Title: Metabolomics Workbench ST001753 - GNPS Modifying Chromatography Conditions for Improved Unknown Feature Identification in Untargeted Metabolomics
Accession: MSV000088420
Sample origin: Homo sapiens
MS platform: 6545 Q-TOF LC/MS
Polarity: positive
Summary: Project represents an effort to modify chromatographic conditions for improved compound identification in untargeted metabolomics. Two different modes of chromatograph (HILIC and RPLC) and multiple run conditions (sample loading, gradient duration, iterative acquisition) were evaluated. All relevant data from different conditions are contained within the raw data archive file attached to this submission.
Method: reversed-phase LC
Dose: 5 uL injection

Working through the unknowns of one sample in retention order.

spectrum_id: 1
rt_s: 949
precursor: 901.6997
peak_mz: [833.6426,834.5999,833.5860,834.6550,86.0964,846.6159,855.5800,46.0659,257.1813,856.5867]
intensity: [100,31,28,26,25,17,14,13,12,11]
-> Small ions: 86.0964 C5H12N+, 46.0659 C2H8N+.

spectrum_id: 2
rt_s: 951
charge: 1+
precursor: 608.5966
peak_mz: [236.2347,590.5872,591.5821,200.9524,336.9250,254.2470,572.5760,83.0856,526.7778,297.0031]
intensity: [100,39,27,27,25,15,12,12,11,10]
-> Best ion formula, uncertain: C39H78NO3+. Some main peaks are unassigned, so the spectrum may be mixed.

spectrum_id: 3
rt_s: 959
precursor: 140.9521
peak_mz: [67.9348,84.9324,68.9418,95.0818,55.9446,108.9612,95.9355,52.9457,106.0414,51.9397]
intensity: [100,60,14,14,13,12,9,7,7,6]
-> Likely inorganic or metal-containing ion. A better scan would help confirm this.
